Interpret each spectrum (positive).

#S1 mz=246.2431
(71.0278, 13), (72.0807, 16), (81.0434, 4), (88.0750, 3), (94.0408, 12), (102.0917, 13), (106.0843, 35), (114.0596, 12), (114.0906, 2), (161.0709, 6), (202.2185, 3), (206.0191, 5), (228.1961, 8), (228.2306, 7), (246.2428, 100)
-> Best ion formula, uncertain: C14H32NO2+. tR 21.1 min.

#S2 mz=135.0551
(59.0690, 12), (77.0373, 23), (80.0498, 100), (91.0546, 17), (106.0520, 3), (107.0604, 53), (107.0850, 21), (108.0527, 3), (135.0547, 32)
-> C7H7N2O+; most likely C7H6N2O as [M+H]+. No structure assigned. tR 21.1 min.
Peaks: m/z 80.0498 C5H6N+ loss of C2HNO; m/z 107.0604 C6H7N2+ loss of CO; m/z 135.0547 C7H7N2O+ (precursor)

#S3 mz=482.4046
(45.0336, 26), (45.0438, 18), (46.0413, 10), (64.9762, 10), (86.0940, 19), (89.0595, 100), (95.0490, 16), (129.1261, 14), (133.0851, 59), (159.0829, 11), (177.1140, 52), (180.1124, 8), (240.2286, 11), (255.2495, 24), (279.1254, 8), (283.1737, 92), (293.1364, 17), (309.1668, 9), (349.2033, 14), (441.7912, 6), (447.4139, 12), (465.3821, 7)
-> Best ion formula, uncertain: C25H56NO7+. This spectrum alone may not be enough to confirm it. tR 21.2 min.
Peaks: m/z 45.0336 C2H5O+; m/z 95.0490 C6H7O+

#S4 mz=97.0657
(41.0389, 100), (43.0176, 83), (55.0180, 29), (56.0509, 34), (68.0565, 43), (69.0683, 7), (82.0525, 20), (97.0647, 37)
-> Best ion formula, uncertain: C6H9O+. tR 21.4 min.
Peaks: m/z 41.0389 C3H5+ loss of C3H4O; m/z 43.0176 C2H3O+ loss of C4H6; m/z 55.0180 C3H3O+ loss of C3H6; m/z 97.0647 C6H9O+ (precursor)

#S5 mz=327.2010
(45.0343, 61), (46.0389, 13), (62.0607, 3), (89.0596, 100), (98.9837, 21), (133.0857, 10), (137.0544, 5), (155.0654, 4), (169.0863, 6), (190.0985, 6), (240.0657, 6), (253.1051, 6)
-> [M+H]+ of C14H30O8; best candidate, uncertain: heptaethylene glycol, OCCOCCOCCOCCOCCOCCOCCO. A better scan would help confirm this. tR 21.4 min.
Peaks: m/z 45.0343 C2H5O+; m/z 89.0596 C4H9O2+; m/z 133.0857 C6H13O3+; m/z 169.0863 C9H13O3+
Chance of each structure for C14H30O8 [M+H]+: heptaethylene glycol, OCCOCCOCCOCCOCCOCCOCCO, p=0.66; not listed, p=0.34

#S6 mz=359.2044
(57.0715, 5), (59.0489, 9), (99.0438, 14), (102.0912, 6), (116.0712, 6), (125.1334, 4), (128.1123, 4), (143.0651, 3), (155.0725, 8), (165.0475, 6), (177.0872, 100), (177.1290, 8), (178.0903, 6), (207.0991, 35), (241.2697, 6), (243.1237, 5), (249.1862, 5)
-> By mass alone: 116.0712 C5H10NO2+, 102.0912 C5H12NO+, 99.0438 C5H7O2+, 59.0489 C3H7O+. Formula: undetermined. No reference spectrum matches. tR 21.5 min.

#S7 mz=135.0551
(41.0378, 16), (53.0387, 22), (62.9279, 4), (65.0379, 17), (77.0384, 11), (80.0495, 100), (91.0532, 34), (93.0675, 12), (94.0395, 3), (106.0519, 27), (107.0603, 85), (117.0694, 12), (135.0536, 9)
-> C7H7N2O+; most likely C7H6N2O as [M+H]+. No structure assigned. tR 21.7 min.
Peaks: m/z 41.0378 C3H5+ loss of C4H2N2O; m/z 53.0387 C4H5+ loss of C3H2N2O; m/z 65.0379 C5H5+ loss of C2H2N2O; m/z 77.0384 C6H5+ loss of CH2N2O; m/z 80.0495 C5H6N+ loss of C2HNO; m/z 106.0519 C6H6N2+•; m/z 107.0603 C6H7N2+ loss of CO

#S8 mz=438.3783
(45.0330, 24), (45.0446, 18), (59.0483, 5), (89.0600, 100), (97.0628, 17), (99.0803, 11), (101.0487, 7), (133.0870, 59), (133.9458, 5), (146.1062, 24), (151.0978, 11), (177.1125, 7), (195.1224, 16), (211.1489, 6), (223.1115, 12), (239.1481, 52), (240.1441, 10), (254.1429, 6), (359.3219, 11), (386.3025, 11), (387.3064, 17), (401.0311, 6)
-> C23H52NO6+; most likely C23H48O6 as [M+NH4]+. No structure assigned. tR 21.7 min.
Peaks: m/z 45.0330 C2H5O+; m/z 59.0483 C3H7O+; m/z 99.0803 C6H11O+; m/z 195.1224 C8H19O5+; m/z 239.1481 C10H23O6+; m/z 240.1441 C9H22NO6+
Chance of each structure for C23H48O6 [M+NH4]+: 2-[2-[2-[2-(2-tridecoxyethoxy)ethoxy]ethoxy]ethoxy]ethanol, CCCCCCCCCCCCCOCCOCCOCCOCCOCCO, p=0.38; CCCCCCCCOCCOCCOCCOCCOCCOCCCCC, p=0.05; not listed, p=0.57

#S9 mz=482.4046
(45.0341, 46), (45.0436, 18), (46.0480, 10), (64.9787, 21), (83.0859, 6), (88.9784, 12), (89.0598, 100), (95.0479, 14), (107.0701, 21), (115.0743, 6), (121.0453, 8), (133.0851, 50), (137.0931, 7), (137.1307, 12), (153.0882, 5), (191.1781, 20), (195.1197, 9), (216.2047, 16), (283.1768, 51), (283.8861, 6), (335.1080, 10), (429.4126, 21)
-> C25H56NO7+; most likely C25H52O7 as [M+NH4]+. No structure assigned. A better scan would help confirm this. tR 21.7 min.
Peaks: m/z 45.0341 C2H5O+; m/z 83.0859 C6H11+; m/z 107.0701 C4H11O3+
Chance of each structure for C25H52O7 [M+NH4]+: CCCCCCCCCCCCCOCCOCCOCCOCCOCCOCCO, p=0.09; CCCCCCCCCCCC(C)OCCOCCOCCOCCOCCOCCO (in silico), p=0.05; not listed, p=0.86

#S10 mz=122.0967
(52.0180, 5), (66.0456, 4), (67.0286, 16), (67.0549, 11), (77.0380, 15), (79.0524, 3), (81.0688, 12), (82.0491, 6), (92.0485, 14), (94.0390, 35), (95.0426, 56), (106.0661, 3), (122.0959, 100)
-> C8H12N+; most likely C8H11N as [M+H]+. No structure assigned. tR 21.8 min.

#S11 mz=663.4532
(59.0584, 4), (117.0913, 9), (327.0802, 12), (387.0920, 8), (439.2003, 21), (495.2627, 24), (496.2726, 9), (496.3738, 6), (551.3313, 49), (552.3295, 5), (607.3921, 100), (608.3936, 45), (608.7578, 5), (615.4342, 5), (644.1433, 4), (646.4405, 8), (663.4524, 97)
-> The ion is C42H64O4P+. A better scan would help confirm this. tR 21.9 min.

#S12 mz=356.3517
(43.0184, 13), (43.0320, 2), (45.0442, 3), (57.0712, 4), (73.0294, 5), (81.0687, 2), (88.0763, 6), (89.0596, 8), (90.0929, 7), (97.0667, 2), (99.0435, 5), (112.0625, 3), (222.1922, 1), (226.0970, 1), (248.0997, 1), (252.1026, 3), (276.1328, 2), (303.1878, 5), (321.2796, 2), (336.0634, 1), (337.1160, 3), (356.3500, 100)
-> By mass alone: 89.0596 C4H9O2+, 43.0184 C2H3O+. Commonly read as 89.0596 (polyethylene glycol unit), though other structures fit. Formula: undetermined. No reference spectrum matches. tR 21.9 min.

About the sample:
Sample origin: Homo sapiens
MS platform: 6545 Q-TOF LC/MS
Sample: dose: 2 uL injection
Data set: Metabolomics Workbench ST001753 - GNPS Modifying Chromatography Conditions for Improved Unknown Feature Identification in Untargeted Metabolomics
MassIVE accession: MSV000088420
